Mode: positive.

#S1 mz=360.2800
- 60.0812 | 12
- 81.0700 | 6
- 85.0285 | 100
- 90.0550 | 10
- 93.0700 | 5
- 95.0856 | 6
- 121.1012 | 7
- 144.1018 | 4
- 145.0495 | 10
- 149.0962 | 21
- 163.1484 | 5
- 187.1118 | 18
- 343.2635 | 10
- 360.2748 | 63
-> By mass alone: 149.0962 C10H13O+, 121.1012 C9H13+, 95.0856 C7H11+, 93.0700 C7H9+, 90.0550 C3H8NO2+, 85.0285 C4H5O2+, 81.0700 C6H9+, 60.0812 C3H10N+. Possible markers: 85.0285 (the acylcarnitine marker). Retention time: 245 s.

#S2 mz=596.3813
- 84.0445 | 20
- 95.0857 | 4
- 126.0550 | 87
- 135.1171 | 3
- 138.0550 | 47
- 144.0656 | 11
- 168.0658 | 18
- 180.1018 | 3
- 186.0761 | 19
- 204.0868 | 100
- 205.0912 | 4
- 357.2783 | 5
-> Tentatively CC(=O)NC1C(OC2CC3C4CCC(C(C)CCC(=O)O)C4(C)CCC3C3(C)CCC(O)CC23)OC(CO)C(O)C1O or a related isomer (C32H53NO9, [M+H]+). Retention time: 246 s.
Peak assignments: m/z 84.0445 C4H6NO+ | m/z 95.0857 C7H11+ | m/z 126.0550 C6H8NO2+ | m/z 138.0550 C7H8NO2+ | m/z 144.0656 C6H10NO3+ | m/z 168.0658 C8H10NO3+ | m/z 186.0761 C8H12NO4+ | m/z 204.0868 C8H14NO5+ | m/z 357.2783 C24H37O2+
Structure candidates for C32H53NO9 [M+H]+, most likely first: CC(=O)NC1C(OC2CC3C4CCC(C(C)CCC(=O)O)C4(C)CCC3C3(C)CCC(O)CC23)OC(CO)C(O)C1O (0.11) | CC(=O)NC1C(OC2CCC3(C)C(C2)CC(O)C2C3CCC3(C)C(C(C)CCC(=O)O)CCC23)OC(CO)C(O)C1O (0.08) | CC(=O)NC1C(OC2CC3CC(O)CCC3(C)C3CCC4(C)C(C(C)CCC(=O)O)CCC4C23)OC(CO)C(O)C1O (0.05) | CC(=O)NC1C(OC2CCC3(C)C(CCC4C3CC(O)C3(C)C(C(C)CCC(=O)O)CCC43)C2)OC(CO)C(O)C1O (0.05) | CC(=O)NC1C(OC2CCC3(C)C(C2)C(O)CC2C4CCC(C(C)CCC(=O)O)C4(C)CCC23)OC(CO)C(O)C1O (0.04) | other (0.67)

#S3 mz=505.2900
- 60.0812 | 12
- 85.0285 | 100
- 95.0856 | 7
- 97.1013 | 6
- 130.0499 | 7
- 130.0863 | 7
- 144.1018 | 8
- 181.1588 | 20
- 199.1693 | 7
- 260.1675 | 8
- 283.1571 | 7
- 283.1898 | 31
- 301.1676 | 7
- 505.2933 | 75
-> By mass alone: 130.0863 C6H12NO2+, 130.0499 C5H8NO3+, 97.1013 C7H13+, 95.0856 C7H11+, 85.0285 C4H5O2+, 60.0812 C3H10N+. Possible markers: 85.0285 (the acylcarnitine marker). Tentative formulas, best first: C27H41N2O7+ 0.40. Retention time: 246 s.

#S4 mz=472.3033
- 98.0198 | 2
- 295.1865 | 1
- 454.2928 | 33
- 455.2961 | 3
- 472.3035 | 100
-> Likely Glycoursodeoxycholic acid, CC(CCC(=O)NCC(=O)O)C1CCC2C3C(O)CC4CC(O)CCC4(C)C3CCC12C or a close isomer (C26H43NO5, [M+Na]+). Likely class: Steroids and steroid derivatives. Retention time: 246 s.
Peak assignments: m/z 454.2928 C26H41NNaO4+ loss of H2O | m/z 472.3035 C26H43NNaO5+ (precursor)
Structure candidates for C26H43NO5 [M+Na]+, most likely first: Glycoursodeoxycholic acid, CC(CCC(=O)NCC(=O)O)C1CCC2C3C(O)CC4CC(O)CCC4(C)C3CCC12C (0.22) | Glycohyodeoxycholic acid, CC(CCC(=O)NCC(=O)O)C1CCC2C3CC(O)C4CC(O)CCC4(C)C3CCC12C (0.07) | glycodeoxycholic acid, CC(CCC(=O)NCC(=O)O)C1CCC2C3CCC4CC(O)CCC4(C)C3CC(O)C12C (0.06) | other (0.65)

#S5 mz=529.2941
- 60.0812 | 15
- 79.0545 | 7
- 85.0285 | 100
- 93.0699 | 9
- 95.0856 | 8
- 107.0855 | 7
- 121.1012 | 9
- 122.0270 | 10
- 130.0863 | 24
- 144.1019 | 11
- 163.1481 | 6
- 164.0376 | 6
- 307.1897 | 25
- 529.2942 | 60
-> Tentative composition C26H45N2O7S+. Another ion of the same compound would help confirm this. Retention time: 247 s.
Peak assignments: m/z 60.0812 C3H10N+ | m/z 79.0545 C6H7+ | m/z 85.0285 C4H5O2+ | m/z 93.0699 C7H9+ | m/z 95.0856 C7H11+ | m/z 107.0855 C8H11+ | m/z 121.1012 C9H13+ | m/z 122.0270 C3H8NO2S+ | m/z 130.0863 C6H12NO2+ | m/z 144.1019 C7H14NO2+ | m/z 163.1481 C12H19+ | m/z 164.0376 C5H10NO3S+ | m/z 307.1897 C18H27O4+ | m/z 529.2942 C26H45N2O7S+ (precursor)

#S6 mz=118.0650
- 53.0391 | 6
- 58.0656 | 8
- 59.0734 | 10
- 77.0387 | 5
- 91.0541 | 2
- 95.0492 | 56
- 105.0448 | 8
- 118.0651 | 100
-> Tentative composition C8H8N+. Retention time: 249 s.

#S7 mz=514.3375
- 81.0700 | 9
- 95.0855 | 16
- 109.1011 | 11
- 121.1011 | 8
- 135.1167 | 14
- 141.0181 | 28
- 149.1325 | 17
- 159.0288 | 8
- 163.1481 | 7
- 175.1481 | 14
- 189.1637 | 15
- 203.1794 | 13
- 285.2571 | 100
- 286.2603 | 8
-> Tentatively Pregnanediol glucuronide, CC(O)C1CCC2C3CCC4CC(OC5OC(C(=O)O)C(O)C(O)C5O)CCC4(C)C3CCC12C or a related isomer (C27H44O8, [M+NH4]+). Retention time: 249 s.
Peak assignments: m/z 81.0700 C6H9+ | m/z 95.0855 C7H11+ | m/z 109.1011 C8H13+ | m/z 121.1011 C9H13+ | m/z 135.1167 C10H15+ | m/z 141.0181 C6H5O4+ | m/z 149.1325 C11H17+ | m/z 159.0288 C6H7O5+ | m/z 163.1481 C12H19+ | m/z 175.1481 C13H19+ | m/z 189.1637 C14H21+ | m/z 203.1794 C15H23+ | m/z 285.2571 C21H33+
Structure candidates for C27H44O8 [M+NH4]+, most likely first: Pregnanediol glucuronide, CC(O)C1CCC2C3CCC4CC(OC5OC(C(=O)O)C(O)C(O)C5O)CCC4(C)C3CCC12C (0.58) | CC(O)C1CCC2C3CCC4CC(OC5C(O)OC(C(=O)O)C(O)C5O)CCC4(C)C3CCC12C (0.04) | CC1CC2CC(OC3OC(C(=O)O)C(O)C(O)C3O)CCC2(C)C2CCC3(C)C(CCC3(C)O)C12 (0.03) | CC(OC1OC(C(=O)O)C(O)C(O)C1O)C1CCC2C3CCC4CC(O)CCC4(C)C3CCC12C (in silico) (0.03) | other (0.32)

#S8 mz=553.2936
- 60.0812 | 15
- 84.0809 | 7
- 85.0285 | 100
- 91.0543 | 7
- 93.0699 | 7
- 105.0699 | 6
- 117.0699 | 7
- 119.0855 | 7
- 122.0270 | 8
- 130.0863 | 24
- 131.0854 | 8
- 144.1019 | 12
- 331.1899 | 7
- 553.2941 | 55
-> By mass alone: 144.1019 C7H14NO2+, 131.0854 C10H11+, 130.0863 C6H12NO2+, 119.0855 C9H11+, 117.0699 C9H9+, 105.0699 C8H9+, 93.0699 C7H9+, 91.0543 C7H7+, 85.0285 C4H5O2+, 84.0809 C5H10N+, 60.0812 C3H10N+. Possible markers: 85.0285 (the acylcarnitine marker). Tentative formulas, best first: C28H45N2O7S+ 0.21. Retention time: 249 s.

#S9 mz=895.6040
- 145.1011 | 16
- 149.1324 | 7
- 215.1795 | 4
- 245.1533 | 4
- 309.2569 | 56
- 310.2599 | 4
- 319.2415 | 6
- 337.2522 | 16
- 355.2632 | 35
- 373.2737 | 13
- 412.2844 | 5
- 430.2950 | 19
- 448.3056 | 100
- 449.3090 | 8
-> Tentative composition C52H83N2O10+. Retention time: 250 s.
Peak assignments: m/z 145.1011 C11H13+ | m/z 149.1324 C11H17+ | m/z 215.1795 C16H23+ | m/z 309.2569 C23H33+ | m/z 319.2415 C24H31+ | m/z 337.2522 C24H33O+ | m/z 355.2632 C24H35O2+ | m/z 373.2737 C24H37O3+ | m/z 412.2844 C26H38NO3+ | m/z 430.2950 C26H40NO4+ | m/z 448.3056 C26H42NO5+

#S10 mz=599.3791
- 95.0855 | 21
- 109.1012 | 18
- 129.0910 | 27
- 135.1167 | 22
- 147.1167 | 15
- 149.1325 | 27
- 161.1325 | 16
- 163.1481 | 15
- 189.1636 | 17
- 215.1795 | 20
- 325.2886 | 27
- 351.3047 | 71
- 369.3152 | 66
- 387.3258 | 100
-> Likely formula C32H54O10 ([M+H]+, ion C32H55O10+). Retention time: 251 s.
Peak assignments: m/z 95.0855 C7H11+ | m/z 109.1012 C8H13+ | m/z 129.0910 C7H13O2+ | m/z 135.1167 C10H15+ | m/z 147.1167 C11H15+ | m/z 149.1325 C11H17+ | m/z 161.1325 C12H17+ | m/z 163.1481 C12H19+ | m/z 189.1636 C14H21+ | m/z 215.1795 C16H23+ | m/z 325.2886 C24H37+ | m/z 369.3152 C26H41O+ | m/z 387.3258 C26H43O2+

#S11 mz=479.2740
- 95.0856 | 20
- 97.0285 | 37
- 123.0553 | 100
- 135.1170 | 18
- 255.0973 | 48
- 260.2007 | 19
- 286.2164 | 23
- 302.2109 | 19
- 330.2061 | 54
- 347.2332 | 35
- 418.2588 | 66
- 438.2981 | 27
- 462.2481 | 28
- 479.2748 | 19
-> Tentative composition C25H39N2O7+. This scan alone may not settle the call. Retention time: 251 s.
Peak assignments: m/z 95.0856 C7H11+ | m/z 97.0285 C5H5O2+ | m/z 123.0553 C6H7N2O+ | m/z 135.1170 C10H15+ | m/z 255.0973 C11H15N2O5+ | m/z 260.2007 C17H26NO+ | m/z 286.2164 C19H28NO+ | m/z 302.2109 C19H28NO2+ | m/z 330.2061 C20H28NO3+ | m/z 347.2332 C20H31N2O3+ | m/z 418.2588 C24H36NO5+ loss of CH3NO2 | m/z 462.2481 C25H36NO7+ loss of NH3 | m/z 479.2748 C25H39N2O7+ (precursor)

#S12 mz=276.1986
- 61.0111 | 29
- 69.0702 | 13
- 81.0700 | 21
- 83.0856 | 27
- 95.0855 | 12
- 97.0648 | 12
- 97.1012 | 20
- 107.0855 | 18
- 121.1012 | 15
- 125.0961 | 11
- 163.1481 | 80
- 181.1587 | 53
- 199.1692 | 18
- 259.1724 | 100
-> Precursor loses NH3 to 259.1724. Tentative formulas, best first: C14H30NO2S+ 0.87. If right, neutral C14H29NO2S, [M+H]+. Assuming C14H30NO2S+: fragments: 259.1724 C14H27O2S+, 199.1692 C12H23O2+, 181.1587 C12H21O+, 163.1481 C12H19+, 125.0961 C8H13O+, 121.1012 C9H13+, 107.0855 C8H11+, 97.1012 C7H13+, 97.0648 C6H9O+, 95.0855 C7H11+, 83.0856 C6H11+, 81.0700 C6H9+, 69.0702 C5H9+, 61.0111 C2H5S+. Retention time: 252 s.

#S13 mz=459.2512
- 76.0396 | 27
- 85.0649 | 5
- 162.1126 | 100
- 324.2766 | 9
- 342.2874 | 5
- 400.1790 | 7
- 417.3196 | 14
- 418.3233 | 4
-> By mass alone: 162.1126 C7H16NO3+, 76.0396 C2H6NO2+. Tentative formulas, best first: C22H39N2O6S+ 0.11. Retention time: 253 s.

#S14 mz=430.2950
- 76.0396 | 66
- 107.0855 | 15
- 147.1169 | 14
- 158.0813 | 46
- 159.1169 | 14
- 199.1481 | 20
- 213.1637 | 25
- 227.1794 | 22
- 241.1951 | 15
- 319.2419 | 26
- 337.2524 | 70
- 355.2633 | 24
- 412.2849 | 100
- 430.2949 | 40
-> Likely glycohyocholic acid, CC(CCC(=O)NCC(=O)O)C1CCC2C3C(O)C(O)C4CC(O)CCC4(C)C3CCC12C (C26H43NO6, [M+H-2H2O]+). Retention time: 255 s.
Peak assignments: m/z 76.0396 C2H6NO2+ | m/z 107.0855 C8H11+ | m/z 147.1169 C11H15+ | m/z 158.0813 C7H12NO3+ (piece *C(C)CCC(=O)NCC(=O)O) | m/z 159.1169 C12H15+ | m/z 199.1481 C15H19+ | m/z 213.1637 C16H21+ | m/z 227.1794 C17H23+ | m/z 241.1951 C18H25+ | m/z 319.2419 C24H31+ | m/z 337.2524 C24H33O+ loss of C2H7NO3 | m/z 355.2633 C24H35O2+ loss of C2H5NO2 | m/z 412.2849 C26H38NO3+ loss of H2O | m/z 430.2949 C26H40NO4+ (precursor)
Structure candidates for C26H43NO6 [M+H-2H2O]+, most likely first: glycohyocholic acid, CC(CCC(=O)NCC(=O)O)C1CCC2C3C(O)C(O)C4CC(O)CCC4(C)C3CCC12C (0.85) | other (0.15)

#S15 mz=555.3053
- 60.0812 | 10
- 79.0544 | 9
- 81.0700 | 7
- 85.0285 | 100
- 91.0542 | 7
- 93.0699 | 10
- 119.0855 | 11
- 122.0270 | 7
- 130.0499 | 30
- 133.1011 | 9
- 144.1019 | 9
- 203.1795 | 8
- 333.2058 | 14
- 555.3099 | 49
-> By mass alone: 133.1011 C10H13+, 130.0499 C5H8NO3+, 119.0855 C9H11+, 93.0699 C7H9+, 91.0542 C7H7+, 85.0285 C4H5O2+, 81.0700 C6H9+, 79.0544 C6H7+, 60.0812 C3H10N+. Possible markers: 85.0285 (the acylcarnitine marker). Tentative formulas, best first: C31H43N2O7+ 0.26. Retention time: 255 s.

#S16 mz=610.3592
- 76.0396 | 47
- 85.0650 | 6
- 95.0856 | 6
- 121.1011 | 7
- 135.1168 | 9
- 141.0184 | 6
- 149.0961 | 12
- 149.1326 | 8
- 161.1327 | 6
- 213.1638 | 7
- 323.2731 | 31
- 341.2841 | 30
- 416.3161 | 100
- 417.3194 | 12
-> Tentatively CC(CCC(=O)NCC(=O)O)C1CCC2C3CCC4CC(OC5OC(C(=O)O)C(O)C(O)C5O)CCC4(C)C3CCC12C or a related isomer (C32H51NO10, [M+H]+). Retention time: 256 s.
Peak assignments: m/z 76.0396 C2H6NO2+ | m/z 85.0650 C5H9O+ | m/z 95.0856 C7H11+ | m/z 121.1011 C9H13+ | m/z 135.1168 C10H15+ | m/z 141.0184 C6H5O4+ | m/z 149.0961 C10H13O+ | m/z 149.1326 C11H17+ | m/z 161.1327 C12H17+ | m/z 213.1638 C16H21+ | m/z 323.2731 C24H35+ | m/z 341.2841 C24H37O+ | m/z 416.3161 C26H42NO3+
Structure candidates for C32H51NO10 [M+H]+, most likely first: CC(CCC(=O)NCC(=O)O)C1CCC2C3CCC4CC(OC5OC(C(=O)O)C(O)C(O)C5O)CCC4(C)C3CCC12C (0.33) | CC(CCC(=O)NCC(=O)O)C1CCC2C3CCC4CC(OC(=O)C(O)C(O)C(O)C(O)C=O)CCC4(C)C3CCC12C (in silico) (0.04) | other (0.63)

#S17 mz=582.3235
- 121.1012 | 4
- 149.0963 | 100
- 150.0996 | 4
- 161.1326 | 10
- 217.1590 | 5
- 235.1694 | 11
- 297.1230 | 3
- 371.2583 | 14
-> Tentative composition C28H49NNaO10+. Another ion of the same compound would help confirm this. Retention time: 256 s.
Peak assignments: m/z 149.0963 C10H13O+ | m/z 161.1326 C12H17+ | m/z 217.1590 C15H21O+ | m/z 235.1694 C15H23O2+

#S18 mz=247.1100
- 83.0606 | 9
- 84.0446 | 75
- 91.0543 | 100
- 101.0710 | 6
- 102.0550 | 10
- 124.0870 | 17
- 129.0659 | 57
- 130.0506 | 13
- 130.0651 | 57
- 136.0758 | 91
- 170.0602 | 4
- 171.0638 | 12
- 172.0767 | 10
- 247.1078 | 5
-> Composition C13H15N2O3+; not identified further. Likely class: Carboxylic acids and derivatives. Retention time: 257 s.
Peak assignments: m/z 83.0606 C4H7N2+ | m/z 84.0446 C4H6NO+ | m/z 91.0543 C7H7+ | m/z 101.0710 C4H9N2O+ | m/z 102.0550 C4H8NO2+ | m/z 129.0659 C5H9N2O2+ | m/z 130.0506 C5H8NO3+ | m/z 130.0651 C9H8N+ | m/z 136.0758 C8H10NO+ | m/z 170.0602 C11H8NO+ loss of C2H7NO2 | m/z 172.0767 C11H10NO+ loss of C2H5NO2 | m/z 247.1078 C13H15N2O3+ (precursor)
Structure candidates, most likely first: Phenylacetylglutamine, NC(=O)CCC(NC(=O)Cc1ccccc1)C(=O)O as [M+H-H2O]+ (0.30) | Antineoplaston A10, O=C1CCC(NC(=O)Cc2ccccc2)C(=O)N1 as [M+H]+ (0.22) | other (0.48)

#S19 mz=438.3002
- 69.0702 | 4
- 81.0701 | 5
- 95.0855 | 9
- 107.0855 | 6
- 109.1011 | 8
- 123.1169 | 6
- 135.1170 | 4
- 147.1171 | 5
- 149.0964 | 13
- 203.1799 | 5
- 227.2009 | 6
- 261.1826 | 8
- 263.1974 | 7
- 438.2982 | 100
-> By mass alone: 149.0964 C10H13O+, 147.1171 C11H15+, 135.1170 C10H15+, 123.1169 C9H15+, 109.1011 C8H13+, 107.0855 C8H11+, 95.0855 C7H11+, 81.0701 C6H9+, 69.0702 C5H9+. Retention time: 257 s.

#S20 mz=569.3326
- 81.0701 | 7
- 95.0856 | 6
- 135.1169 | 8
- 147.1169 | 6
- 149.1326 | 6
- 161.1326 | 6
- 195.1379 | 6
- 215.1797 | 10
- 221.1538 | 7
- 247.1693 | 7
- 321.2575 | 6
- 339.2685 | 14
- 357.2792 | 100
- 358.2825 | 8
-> Likely CC(CCC(=O)O)C1CCC2C3C(O)CC4CC(OC5OC(C(=O)O)C(O)C(O)C5O)CCC4(C)C3CCC12C or a close isomer (C30H48O10, [M+H]+). Likely class: Steroids and steroid derivatives. Retention time: 258 s.
Peak assignments: m/z 81.0701 C6H9+ | m/z 95.0856 C7H11+ | m/z 135.1169 C10H15+ | m/z 147.1169 C11H15+ | m/z 149.1326 C11H17+ | m/z 161.1326 C12H17+ | m/z 195.1379 C12H19O2+ | m/z 215.1797 C16H23+ | m/z 221.1538 C14H21O2+ | m/z 247.1693 C16H23O2+ | m/z 339.2685 C24H35O+ | m/z 357.2792 C24H37O2+

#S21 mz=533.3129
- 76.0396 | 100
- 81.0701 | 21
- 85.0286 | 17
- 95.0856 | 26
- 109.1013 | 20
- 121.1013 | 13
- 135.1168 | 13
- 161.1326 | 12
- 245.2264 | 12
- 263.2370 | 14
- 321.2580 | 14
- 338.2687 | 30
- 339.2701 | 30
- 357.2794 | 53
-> Tentative composition C30H45O8+. Another ion of the same compound would help confirm this. Retention time: 259 s.
Peak assignments: m/z 81.0701 C6H9+ | m/z 85.0286 C4H5O2+ | m/z 95.0856 C7H11+ | m/z 109.1013 C8H13+ | m/z 121.1013 C9H13+ | m/z 135.1168 C10H15+ | m/z 161.1326 C12H17+ | m/z 245.2264 C18H29+ | m/z 263.2370 C18H31O+ | m/z 321.2580 C24H33+ | m/z 339.2701 C24H35O+ | m/z 357.2794 C24H37O2+

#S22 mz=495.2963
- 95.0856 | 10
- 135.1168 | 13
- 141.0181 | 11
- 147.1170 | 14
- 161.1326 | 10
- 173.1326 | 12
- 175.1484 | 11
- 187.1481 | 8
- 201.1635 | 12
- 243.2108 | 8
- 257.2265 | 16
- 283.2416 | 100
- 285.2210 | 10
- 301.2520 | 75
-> Likely formula C27H42O8 ([M+H]+, ion C27H43O8+). Likely class: Steroids and steroid derivatives. Retention time: 259 s.
Peak assignments: m/z 95.0856 C7H11+ | m/z 135.1168 C10H15+ | m/z 141.0181 C6H5O4+ | m/z 147.1170 C11H15+ | m/z 161.1326 C12H17+ | m/z 173.1326 C13H17+ | m/z 175.1484 C13H19+ | m/z 187.1481 C14H19+ | m/z 201.1635 C15H21+ | m/z 243.2108 C18H27+ | m/z 257.2265 C19H29+ | m/z 283.2416 C21H31+ | m/z 285.2210 C20H29O+ | m/z 301.2520 C21H33O+
Structure candidates for C27H42O8 [M+H]+, most likely first: CC(=O)C1CCC2C3CCC4CC(OC5OC(C(=O)O)C(O)C(O)C5O)CCC4(C)C3CCC12C (in silico) (0.19) | other (0.81)

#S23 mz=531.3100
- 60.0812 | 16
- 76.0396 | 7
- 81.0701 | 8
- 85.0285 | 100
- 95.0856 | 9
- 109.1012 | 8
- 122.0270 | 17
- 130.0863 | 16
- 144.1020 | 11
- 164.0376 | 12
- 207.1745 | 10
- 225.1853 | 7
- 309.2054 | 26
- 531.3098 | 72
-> Tentative formulas, best first: C26H47N2O7S+ 0.51. Assuming C26H47N2O7S+: main product ions: 309.2054 C18H29O4+, 225.1853 C14H25O2+, 207.1745 C14H23O+, 164.0376 C5H10NO3S+, 144.1020 C7H14NO2+, 130.0863 C6H12NO2+, 122.0270 C3H8NO2S+, 109.1012 C8H13+, 95.0856 C7H11+, 85.0285 C4H5O2+, 81.0701 C6H9+, 76.0396 C2H6NO2+, 60.0812 C3H10N+. Retention time: 261 s.

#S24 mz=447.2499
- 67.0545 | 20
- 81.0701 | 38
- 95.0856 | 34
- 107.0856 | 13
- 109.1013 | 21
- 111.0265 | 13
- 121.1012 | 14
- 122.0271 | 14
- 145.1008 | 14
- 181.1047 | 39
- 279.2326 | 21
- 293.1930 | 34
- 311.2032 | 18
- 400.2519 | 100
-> Likely formula C21H38N2O6S ([M+H]+, ion C21H39N2O6S+). Retention time: 262 s.
Peak assignments: m/z 67.0545 C5H7+ | m/z 81.0701 C6H9+ | m/z 95.0856 C7H11+ | m/z 107.0856 C8H11+ | m/z 109.1013 C8H13+ | m/z 111.0265 C6H7S+ | m/z 121.1012 C9H13+ | m/z 122.0271 C3H8NO2S+ | m/z 145.1008 C11H13+ | m/z 181.1047 C11H17S+ | m/z 279.2326 C18H31O2+ | m/z 293.1930 C18H29OS+ | m/z 311.2032 C18H31O2S+
Structure candidates for C21H38N2O6S [M+H]+, most likely first: 10-cys-9-nitro-octadecenoic acid, CCCCCCC=CC(SCC(N)C(=O)O)C(CCCCCCCC(=O)O)[N+](=O)[O-] (0.15) | 12-cys-9-nitro-octadecenoic acid, CCCCCCC(CC=C(CCCCCCCC(=O)O)[N+](=O)[O-])SCC(N)C(=O)O (0.09) | 9-Cys-12-nitro-octadecenoic acid, CCCCCCC(=CCC(CCCCCCCC(=O)O)SCC(N)C(=O)O)[N+](=O)[O-] (0.07) | 11-cys-12-nitro-octadecenoic acid, CCCCCCC(C(C=CCCCCCCCC(=O)O)SCC(N)C(=O)O)[N+](=O)[O-] (0.05) | other (0.64)

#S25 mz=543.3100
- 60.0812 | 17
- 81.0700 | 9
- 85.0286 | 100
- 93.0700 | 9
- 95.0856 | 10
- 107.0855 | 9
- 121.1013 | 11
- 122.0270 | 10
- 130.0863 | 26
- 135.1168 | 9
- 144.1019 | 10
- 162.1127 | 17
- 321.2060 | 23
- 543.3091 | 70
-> Tentative formulas, best first: C27H47N2O7S+ 0.63. Assuming C27H47N2O7S+: main product ions: 321.2060 C19H29O4+, 162.1127 C7H16NO3+, 144.1019 C7H14NO2+, 135.1168 C10H15+, 130.0863 C6H12NO2+, 122.0270 C3H8NO2S+, 121.1013 C9H13+, 107.0855 C8H11+, 95.0856 C7H11+, 93.0700 C7H9+, 85.0286 C4H5O2+, 81.0700 C6H9+, 60.0812 C3H10N+. Retention time: 262 s.

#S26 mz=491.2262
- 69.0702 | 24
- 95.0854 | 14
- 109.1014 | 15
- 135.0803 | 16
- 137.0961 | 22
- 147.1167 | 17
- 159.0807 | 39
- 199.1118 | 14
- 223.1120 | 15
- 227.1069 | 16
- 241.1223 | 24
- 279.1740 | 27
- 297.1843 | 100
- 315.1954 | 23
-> Likely formula C26H34O9 ([M+H]+, ion C26H35O9+). Retention time: 263 s.
Peak assignments: m/z 69.0702 C5H9+ | m/z 95.0854 C7H11+ | m/z 109.1014 C8H13+ | m/z 135.0803 C9H11O+ | m/z 137.0961 C9H13O+ | m/z 147.1167 C11H15+ | m/z 159.0807 C11H11O+ | m/z 199.1118 C14H15O+ | m/z 223.1120 C16H15O+ | m/z 227.1069 C15H15O2+ | m/z 241.1223 C16H17O2+ | m/z 279.1740 C20H23O+ | m/z 297.1843 C20H25O2+ | m/z 315.1954 C20H27O3+
Structure candidates for C26H34O9 [M+H]+, most likely first: 4-Ketoretinoic acid glucuronide, CC(C=CC1=C(C)C(=O)CCC1(C)C)=CC=CC(C)=CC(=O)OC1OC(C(=O)O)C(O)C(O)C1O (0.43) | 4-Oxo-9-cis-retinoyl-beta-glucuronide, CC(C=CC1=C(C)CCC(=O)C1(C)C)=CC=CC(C)=CC(=O)OC1OC(C(=O)O)C(O)C(O)C1O (0.10) | other (0.47)

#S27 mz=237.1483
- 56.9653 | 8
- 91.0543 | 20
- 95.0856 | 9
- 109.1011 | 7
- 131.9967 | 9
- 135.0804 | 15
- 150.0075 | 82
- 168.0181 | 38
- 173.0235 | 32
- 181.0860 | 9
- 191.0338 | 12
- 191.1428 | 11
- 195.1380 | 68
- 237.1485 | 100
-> Composition C14H21O3+; not identified further. Retention time: 263 s.

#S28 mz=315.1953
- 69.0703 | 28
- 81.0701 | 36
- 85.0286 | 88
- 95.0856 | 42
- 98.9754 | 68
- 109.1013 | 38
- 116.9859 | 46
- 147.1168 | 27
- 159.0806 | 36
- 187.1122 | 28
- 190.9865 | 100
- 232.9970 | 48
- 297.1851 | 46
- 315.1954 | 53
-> Likely formula C20H26O3 ([M+H]+, ion C20H27O3+). Retention time: 264 s.
Peak assignments: m/z 69.0703 C5H9+ | m/z 81.0701 C6H9+ | m/z 85.0286 C4H5O2+ | m/z 95.0856 C7H11+ | m/z 109.1013 C8H13+ | m/z 147.1168 C11H15+ | m/z 159.0806 C11H11O+ | m/z 187.1122 C13H15O+ | m/z 297.1851 C20H25O2+ loss of H2O | m/z 315.1954 C20H27O3+ (precursor)
Structure candidates for C20H26O3 [M+H]+, most likely first: 4-Oxoretinoic acid, CC(C=CC1=C(C)C(=O)CCC1(C)C)=CC=CC(C)=CC(=O)O (0.10) | other (0.90)

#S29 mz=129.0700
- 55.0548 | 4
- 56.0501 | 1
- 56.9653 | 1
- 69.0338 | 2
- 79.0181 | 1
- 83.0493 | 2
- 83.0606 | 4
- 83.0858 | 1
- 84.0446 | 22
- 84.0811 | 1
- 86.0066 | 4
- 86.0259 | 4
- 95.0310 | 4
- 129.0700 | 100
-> Tentative composition C10H9+. Retention time: 264 s.

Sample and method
Sample origin: Homo sapiens
Acquired on: Q Exactive
Preparation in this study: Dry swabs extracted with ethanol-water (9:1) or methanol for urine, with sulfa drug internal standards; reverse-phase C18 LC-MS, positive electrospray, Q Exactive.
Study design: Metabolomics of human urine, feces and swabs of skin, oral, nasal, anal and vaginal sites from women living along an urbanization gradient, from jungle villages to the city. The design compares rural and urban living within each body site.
Sample: extract: methanol; method: C18 positive ESI, Q Exactive; clinical group: healthy; material: urine
Study: Amerindians UrbanizationGradient
Repository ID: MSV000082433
